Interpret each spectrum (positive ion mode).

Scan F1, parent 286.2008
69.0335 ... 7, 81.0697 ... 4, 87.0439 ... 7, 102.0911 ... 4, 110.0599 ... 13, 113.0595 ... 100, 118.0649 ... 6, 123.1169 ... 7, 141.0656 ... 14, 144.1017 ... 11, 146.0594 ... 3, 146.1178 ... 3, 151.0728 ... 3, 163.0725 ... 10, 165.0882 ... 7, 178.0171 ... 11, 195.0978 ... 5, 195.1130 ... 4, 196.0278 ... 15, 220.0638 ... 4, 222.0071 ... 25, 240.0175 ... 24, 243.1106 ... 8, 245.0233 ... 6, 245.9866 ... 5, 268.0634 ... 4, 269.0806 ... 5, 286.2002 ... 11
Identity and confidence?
Tentative composition C15H28NO4+. RT 169 s.
Peak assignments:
286.2002: C15H28NO4+ (precursor)
144.1017: C7H14NO2+
123.1169: C9H15+
118.0649: C8H8N+
113.0595: C6H9O2+
110.0599: C6H8NO+
102.0911: C5H12NO+
87.0439: C4H7O2+
69.0335: C4H5O+

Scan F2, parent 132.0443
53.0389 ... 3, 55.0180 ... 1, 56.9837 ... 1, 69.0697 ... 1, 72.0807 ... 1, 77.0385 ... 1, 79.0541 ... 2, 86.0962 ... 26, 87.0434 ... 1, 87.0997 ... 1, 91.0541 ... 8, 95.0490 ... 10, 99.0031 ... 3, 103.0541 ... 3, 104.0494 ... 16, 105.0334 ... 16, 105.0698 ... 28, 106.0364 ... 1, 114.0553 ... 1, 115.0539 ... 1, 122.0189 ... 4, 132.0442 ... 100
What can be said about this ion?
The ion is C8H6NO+. This ion alone may not settle the call. RT 175 s.

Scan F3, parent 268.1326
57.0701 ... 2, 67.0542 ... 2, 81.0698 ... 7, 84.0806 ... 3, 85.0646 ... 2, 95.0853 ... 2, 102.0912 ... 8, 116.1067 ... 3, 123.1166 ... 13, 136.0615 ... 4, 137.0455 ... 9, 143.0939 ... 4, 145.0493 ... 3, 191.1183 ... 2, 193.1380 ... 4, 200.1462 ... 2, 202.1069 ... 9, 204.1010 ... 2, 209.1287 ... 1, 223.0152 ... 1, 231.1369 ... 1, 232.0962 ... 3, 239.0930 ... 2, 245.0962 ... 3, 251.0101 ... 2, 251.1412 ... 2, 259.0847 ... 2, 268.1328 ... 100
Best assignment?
Tentative composition C17H18NO2+. RT 178 s.

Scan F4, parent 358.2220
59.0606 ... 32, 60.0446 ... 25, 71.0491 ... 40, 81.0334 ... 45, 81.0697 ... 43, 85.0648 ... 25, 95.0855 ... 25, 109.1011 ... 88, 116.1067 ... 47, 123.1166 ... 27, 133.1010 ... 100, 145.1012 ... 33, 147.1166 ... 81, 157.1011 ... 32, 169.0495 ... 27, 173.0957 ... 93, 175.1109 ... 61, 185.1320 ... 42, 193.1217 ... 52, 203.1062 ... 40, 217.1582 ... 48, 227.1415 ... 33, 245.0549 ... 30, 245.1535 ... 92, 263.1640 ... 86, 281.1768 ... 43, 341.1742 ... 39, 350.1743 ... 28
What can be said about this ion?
Tentative composition C18H32NO6+. RT 193 s.
Peak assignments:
263.1640: C16H23O3+ (C2H9NO3 lost)
245.1535: C16H21O2+
217.1582: C15H21O+
193.1217: C12H17O2+
185.1320: C14H17+
175.1109: C12H15O+
173.0957: C12H13O+
169.0495: C8H9O4+
157.1011: C12H13+
147.1166: C11H15+
145.1012: C11H13+
133.1010: C10H13+
123.1166: C9H15+
109.1011: C8H13+
95.0855: C7H11+
85.0648: C5H9O+
81.0697: C6H9+
81.0334: C5H5O+
71.0491: C4H7O+

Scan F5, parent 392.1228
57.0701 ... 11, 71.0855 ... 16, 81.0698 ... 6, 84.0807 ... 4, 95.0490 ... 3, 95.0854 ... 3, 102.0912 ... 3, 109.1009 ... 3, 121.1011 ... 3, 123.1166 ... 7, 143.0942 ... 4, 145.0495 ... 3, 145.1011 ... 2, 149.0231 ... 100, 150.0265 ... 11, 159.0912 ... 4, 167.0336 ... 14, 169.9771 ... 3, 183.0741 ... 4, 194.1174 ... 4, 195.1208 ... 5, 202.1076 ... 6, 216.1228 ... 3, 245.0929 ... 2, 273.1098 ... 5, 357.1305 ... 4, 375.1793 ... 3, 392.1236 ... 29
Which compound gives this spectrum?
Tentative composition C21H18N3O5+. RT 212 s.
Peak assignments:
392.1236: C21H18N3O5+ (precursor)
167.0336: C8H7O4+
149.0231: C8H5O3+
81.0698: C6H9+
57.0701: C4H9+

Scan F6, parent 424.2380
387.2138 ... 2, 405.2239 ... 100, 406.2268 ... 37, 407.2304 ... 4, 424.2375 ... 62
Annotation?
Likely formula C21H36O7 ([M+Na]+, ion C21H36NaO7+). The selected precursor is its M+1 isotope peak. RT 212 s.

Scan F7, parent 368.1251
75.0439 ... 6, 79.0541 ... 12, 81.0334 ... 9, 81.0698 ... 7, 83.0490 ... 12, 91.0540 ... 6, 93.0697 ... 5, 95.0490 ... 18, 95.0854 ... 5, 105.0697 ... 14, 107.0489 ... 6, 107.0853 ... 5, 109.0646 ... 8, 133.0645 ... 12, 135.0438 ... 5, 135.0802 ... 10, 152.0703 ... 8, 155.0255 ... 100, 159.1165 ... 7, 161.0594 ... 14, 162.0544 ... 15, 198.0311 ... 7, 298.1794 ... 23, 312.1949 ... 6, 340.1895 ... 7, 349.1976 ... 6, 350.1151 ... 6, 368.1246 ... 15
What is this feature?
Likely formula C18H22ClNO5 ([M+H]+, ion C18H23ClNO5+). RT 223 s.
Peak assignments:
368.1246: C18H23ClNO5+ (precursor)
350.1151: C18H21ClNO4+ (H2O lost)
198.0311: C9H9ClNO2+
162.0544: C9H8NO2+
161.0594: C10H9O2+
159.1165: C12H15+
155.0255: C8H8ClO+
152.0703: C8H10NO2+
135.0802: C9H11O+
135.0438: C8H7O2+
133.0645: C9H9O+
109.0646: C7H9O+
107.0853: C8H11+
107.0489: C7H7O+
105.0697: C8H9+
95.0854: C7H11+
95.0490: C6H7O+
93.0697: C7H9+
91.0540: C7H7+
83.0490: C5H7O+
81.0698: C6H9+
81.0334: C5H5O+
79.0541: C6H7+
75.0439: C3H7O2+

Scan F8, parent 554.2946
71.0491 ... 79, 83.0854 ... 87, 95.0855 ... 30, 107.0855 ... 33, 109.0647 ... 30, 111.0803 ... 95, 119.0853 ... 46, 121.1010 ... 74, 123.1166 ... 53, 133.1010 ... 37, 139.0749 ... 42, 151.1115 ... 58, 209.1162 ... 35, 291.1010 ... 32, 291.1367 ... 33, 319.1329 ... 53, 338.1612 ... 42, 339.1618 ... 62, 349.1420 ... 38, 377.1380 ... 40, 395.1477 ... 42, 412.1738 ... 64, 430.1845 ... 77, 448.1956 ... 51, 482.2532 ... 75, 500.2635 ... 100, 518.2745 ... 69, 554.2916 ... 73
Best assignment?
Neutral losses: 2 H2O to 518.2745, 3 H2O to 500.2635. By mass alone: 151.1115 C10H15O+, 133.1010 C10H13+, 123.1166 C9H15+, 119.0853 C9H11+, 111.0803 C7H11O+, 109.0647 C7H9O+, 107.0855 C8H11+, 95.0855 C7H11+, 83.0854 C6H11+, 71.0491 C4H7O+. No formula scored well. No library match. RT 227 s.

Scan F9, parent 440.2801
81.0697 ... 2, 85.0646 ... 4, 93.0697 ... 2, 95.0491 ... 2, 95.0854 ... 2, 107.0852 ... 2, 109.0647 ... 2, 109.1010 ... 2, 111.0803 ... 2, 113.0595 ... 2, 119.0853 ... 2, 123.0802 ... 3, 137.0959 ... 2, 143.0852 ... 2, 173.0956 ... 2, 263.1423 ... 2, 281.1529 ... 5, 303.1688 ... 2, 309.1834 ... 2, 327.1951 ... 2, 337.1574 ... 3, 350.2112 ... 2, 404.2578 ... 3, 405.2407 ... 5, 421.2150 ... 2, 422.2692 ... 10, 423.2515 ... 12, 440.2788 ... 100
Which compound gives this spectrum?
Tentative composition C27H38NO4+. RT 235 s.
Peak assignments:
440.2788: C27H38NO4+ (precursor)
423.2515: C27H35O4+ (NH3 lost)
422.2692: C27H36NO3+ (H2O lost)
405.2407: C27H33O3+ (H2O + NH3 lost)
404.2578: C27H34NO2+ (2 H2O lost)
350.2112: C23H28NO2+ (C4H10O2 lost)
327.1951: C21H27O3+
309.1834: C21H25O2+
281.1529: C19H21O2+
263.1423: C19H19O+
173.0956: C12H13O+
143.0852: C11H11+
137.0959: C9H13O+
123.0802: C8H11O+
119.0853: C9H11+
113.0595: C6H9O2+
111.0803: C7H11O+
109.1010: C8H13+
109.0647: C7H9O+
107.0852: C8H11+
95.0854: C7H11+
95.0491: C6H7O+
93.0697: C7H9+
85.0646: C5H9O+
81.0697: C6H9+

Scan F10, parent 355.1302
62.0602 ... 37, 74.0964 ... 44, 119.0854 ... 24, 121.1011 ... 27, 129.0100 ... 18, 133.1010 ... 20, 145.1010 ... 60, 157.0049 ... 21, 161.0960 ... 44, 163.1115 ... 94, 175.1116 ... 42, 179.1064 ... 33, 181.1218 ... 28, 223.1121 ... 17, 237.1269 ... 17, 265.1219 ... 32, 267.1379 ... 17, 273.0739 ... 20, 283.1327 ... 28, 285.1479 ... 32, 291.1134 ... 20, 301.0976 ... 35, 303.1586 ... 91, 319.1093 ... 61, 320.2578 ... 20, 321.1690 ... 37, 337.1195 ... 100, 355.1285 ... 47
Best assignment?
Neutral losses: H2O to 337.1195, 2 H2O to 319.1093, 3 H2O to 301.0976, CH2O2 + H2O to 291.1134. By mass alone: 163.1115 C11H15O+, 145.1010 C11H13+, 133.1010 C10H13+, 119.0854 C9H11+, 74.0964 C4H12N+, 62.0602 C2H8NO+. No formula scored well. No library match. RT 249 s.

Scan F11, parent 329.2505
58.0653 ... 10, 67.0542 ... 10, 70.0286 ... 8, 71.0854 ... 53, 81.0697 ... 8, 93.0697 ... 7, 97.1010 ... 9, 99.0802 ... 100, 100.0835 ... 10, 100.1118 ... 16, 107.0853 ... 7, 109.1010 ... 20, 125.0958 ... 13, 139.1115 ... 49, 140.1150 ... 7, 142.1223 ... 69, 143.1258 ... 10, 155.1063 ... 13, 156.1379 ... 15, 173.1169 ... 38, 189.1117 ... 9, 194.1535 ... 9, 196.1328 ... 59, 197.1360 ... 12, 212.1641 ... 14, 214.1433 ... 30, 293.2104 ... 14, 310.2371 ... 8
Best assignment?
By mass alone: 155.1063 C9H15O2+, 139.1115 C9H15O+, 125.0958 C8H13O+, 109.1010 C8H13+, 107.0853 C8H11+, 100.1118 C6H14N+, 99.0802 C6H11O+, 97.1010 C7H13+, 93.0697 C7H9+, 81.0697 C6H9+, 71.0854 C5H11+, 70.0286 C3H4NO+, 67.0542 C5H7+, 58.0653 C3H8N+. No formula scored well. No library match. RT 259 s.

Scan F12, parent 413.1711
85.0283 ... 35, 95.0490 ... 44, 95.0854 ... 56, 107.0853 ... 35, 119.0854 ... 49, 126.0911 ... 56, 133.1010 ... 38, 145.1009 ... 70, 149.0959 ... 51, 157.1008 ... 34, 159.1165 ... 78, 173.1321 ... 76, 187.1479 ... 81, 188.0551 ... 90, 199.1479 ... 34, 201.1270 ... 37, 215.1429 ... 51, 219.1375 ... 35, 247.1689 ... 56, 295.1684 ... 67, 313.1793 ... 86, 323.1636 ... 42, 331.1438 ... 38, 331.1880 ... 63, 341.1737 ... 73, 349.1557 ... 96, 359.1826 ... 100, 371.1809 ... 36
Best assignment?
Neutral losses: CH2O2 + H2O to 349.1557. By mass alone: 173.1321 C13H17+, 159.1165 C12H15+, 157.1008 C12H13+, 149.0959 C10H13O+, 145.1009 C11H13+, 133.1010 C10H13+, 126.0911 C7H12NO+, 119.0854 C9H11+, 107.0853 C8H11+, 95.0854 C7H11+, 95.0490 C6H7O+, 85.0283 C4H5O2+. No formula scored well. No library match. RT 272 s.

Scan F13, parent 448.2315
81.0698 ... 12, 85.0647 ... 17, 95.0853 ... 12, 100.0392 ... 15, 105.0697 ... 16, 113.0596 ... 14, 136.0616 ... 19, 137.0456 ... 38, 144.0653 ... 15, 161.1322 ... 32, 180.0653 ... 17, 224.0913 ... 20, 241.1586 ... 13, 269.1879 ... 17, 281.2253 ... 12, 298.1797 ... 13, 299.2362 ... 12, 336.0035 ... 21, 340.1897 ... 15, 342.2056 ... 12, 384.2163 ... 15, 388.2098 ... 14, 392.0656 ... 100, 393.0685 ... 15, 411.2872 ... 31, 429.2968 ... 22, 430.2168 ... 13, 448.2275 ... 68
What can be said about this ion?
Neutral losses: C2H4O2 to 388.2098, CH2O2 + H2O to 384.2163. By mass alone: 161.1322 C12H17+, 144.0653 C6H10NO3+, 137.0456 C5H5N4O+, 136.0616 C5H6N5+, 113.0596 C6H9O2+, 105.0697 C8H9+, 100.0392 C4H6NO2+, 95.0853 C7H11+, 85.0647 C5H9O+, 81.0698 C6H9+. No formula scored well. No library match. RT 281 s.

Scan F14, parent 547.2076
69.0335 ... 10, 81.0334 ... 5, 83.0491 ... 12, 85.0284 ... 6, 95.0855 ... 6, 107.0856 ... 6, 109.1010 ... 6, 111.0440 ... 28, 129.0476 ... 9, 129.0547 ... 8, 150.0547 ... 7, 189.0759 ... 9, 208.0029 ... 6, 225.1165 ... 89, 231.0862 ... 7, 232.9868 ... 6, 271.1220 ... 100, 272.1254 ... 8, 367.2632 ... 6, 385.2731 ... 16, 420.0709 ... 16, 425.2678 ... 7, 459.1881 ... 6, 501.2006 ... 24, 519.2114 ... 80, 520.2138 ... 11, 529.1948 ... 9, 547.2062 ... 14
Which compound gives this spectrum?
By mass alone: 129.0547 C6H9O3+, 111.0440 C6H7O2+, 109.1010 C8H13+, 107.0856 C8H11+, 95.0855 C7H11+, 85.0284 C4H5O2+, 83.0491 C5H7O+, 81.0334 C5H5O+, 69.0335 C4H5O+. No formula scored well. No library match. RT 292 s.

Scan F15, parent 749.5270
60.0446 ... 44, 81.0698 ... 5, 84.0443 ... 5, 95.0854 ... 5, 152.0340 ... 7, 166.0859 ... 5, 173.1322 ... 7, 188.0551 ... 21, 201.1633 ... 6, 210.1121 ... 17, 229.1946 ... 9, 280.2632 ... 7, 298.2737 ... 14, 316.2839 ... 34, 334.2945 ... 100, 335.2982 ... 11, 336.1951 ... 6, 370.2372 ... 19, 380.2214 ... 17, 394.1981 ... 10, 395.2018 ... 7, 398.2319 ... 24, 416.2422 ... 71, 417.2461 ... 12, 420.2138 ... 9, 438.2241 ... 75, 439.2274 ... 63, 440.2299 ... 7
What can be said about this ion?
By mass alone: 173.1322 C13H17+, 95.0854 C7H11+, 84.0443 C4H6NO+, 81.0698 C6H9+, 60.0446 C2H6NO+. No formula scored well. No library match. RT 302 s.

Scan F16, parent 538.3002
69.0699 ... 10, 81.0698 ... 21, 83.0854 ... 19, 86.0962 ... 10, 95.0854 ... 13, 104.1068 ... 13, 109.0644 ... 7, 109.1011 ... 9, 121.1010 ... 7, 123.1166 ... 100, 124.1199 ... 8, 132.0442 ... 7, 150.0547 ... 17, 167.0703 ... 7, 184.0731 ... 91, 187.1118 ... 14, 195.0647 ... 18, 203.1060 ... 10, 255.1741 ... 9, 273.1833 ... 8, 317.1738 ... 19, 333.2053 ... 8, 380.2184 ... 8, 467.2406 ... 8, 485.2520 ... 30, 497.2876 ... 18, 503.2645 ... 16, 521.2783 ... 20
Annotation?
Neutral losses: H2O + NH3 to 503.2645. Candidate ion formulas, none certain: C28H44NO9+, score 0.73. Under C28H44NO9+: peaks explained: 503.2645 C28H39O8+, 485.2520 C28H37O7+, 467.2406 C28H35O6+, 333.2053 C20H29O4+, 317.1738 C19H25O4+, 255.1741 C18H23O+, 203.1060 C13H15O2+, 195.0647 C10H11O4+, 187.1118 C13H15O+, 167.0703 C9H11O3+, 150.0547 C8H8NO2+, 123.1166 C9H15+, 109.1011 C8H13+, 109.0644 C7H9O+, 95.0854 C7H11+, 83.0854 C6H11+, 81.0698 C6H9+, 69.0699 C5H9+. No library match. RT 314 s.

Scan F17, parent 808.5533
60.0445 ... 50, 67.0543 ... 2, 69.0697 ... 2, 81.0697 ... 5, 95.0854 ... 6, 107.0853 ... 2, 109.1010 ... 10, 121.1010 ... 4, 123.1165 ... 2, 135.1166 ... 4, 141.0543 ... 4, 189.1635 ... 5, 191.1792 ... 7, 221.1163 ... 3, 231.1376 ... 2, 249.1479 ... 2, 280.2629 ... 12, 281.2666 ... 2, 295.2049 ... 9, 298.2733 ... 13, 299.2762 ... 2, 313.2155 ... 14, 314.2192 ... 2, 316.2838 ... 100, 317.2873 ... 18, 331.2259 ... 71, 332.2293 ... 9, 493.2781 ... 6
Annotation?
By mass alone: 109.1010 C8H13+, 95.0854 C7H11+, 60.0445 C2H6NO+. No formula scored well. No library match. RT 340 s.

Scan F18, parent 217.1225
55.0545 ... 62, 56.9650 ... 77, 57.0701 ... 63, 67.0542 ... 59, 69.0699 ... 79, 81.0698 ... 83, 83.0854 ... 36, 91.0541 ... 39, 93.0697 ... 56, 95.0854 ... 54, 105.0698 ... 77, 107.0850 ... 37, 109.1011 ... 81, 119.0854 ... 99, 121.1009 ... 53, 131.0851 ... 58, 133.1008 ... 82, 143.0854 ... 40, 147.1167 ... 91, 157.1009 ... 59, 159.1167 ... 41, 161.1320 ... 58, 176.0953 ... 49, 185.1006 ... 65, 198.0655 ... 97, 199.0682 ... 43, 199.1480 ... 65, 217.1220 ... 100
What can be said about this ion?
Tentative composition C14H17O2+. RT 350 s.
Peak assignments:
217.1220: C14H17O2+ (precursor)
161.1320: C12H17+ (C2O2 lost)
159.1167: C12H15+ (C2H2O2 lost)
157.1009: C12H13+ (C2H4O2 lost)
147.1167: C11H15+ (C3H2O2 lost)
143.0854: C11H11+ (C3H6O2 lost)
133.1008: C10H13+ (C4H4O2 lost)
131.0851: C10H11+ (C4H6O2 lost)
119.0854: C9H11+ (C5H6O2 lost)
109.1011: C8H13+
107.0850: C8H11+
105.0698: C8H9+
95.0854: C7H11+
93.0697: C7H9+
91.0541: C7H7+
83.0854: C6H11+
81.0698: C6H9+
69.0699: C5H9+
67.0542: C5H7+
57.0701: C4H9+
55.0545: C4H7+

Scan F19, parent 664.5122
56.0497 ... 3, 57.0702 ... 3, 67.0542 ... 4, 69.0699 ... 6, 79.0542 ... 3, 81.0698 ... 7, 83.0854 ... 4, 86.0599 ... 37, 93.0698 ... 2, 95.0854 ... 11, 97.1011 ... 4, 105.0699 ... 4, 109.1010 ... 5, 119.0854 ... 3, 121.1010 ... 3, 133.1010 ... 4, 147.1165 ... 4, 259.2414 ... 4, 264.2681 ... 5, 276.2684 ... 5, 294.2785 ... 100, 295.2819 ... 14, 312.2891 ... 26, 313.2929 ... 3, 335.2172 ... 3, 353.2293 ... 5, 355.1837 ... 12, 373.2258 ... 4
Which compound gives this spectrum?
By mass alone: 109.1010 C8H13+, 95.0854 C7H11+, 86.0599 C4H8NO+, 81.0698 C6H9+, 69.0699 C5H9+. No formula scored well. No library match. RT 365 s.

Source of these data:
Organism: Alternaria
Mass spectrometer: Q Exactive
Method: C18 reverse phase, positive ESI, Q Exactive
Material: fungal culture extract
Extract: ethyl acetate
Time: 3 weeks
Data set: Chemical and Genetic Fungal Diversity
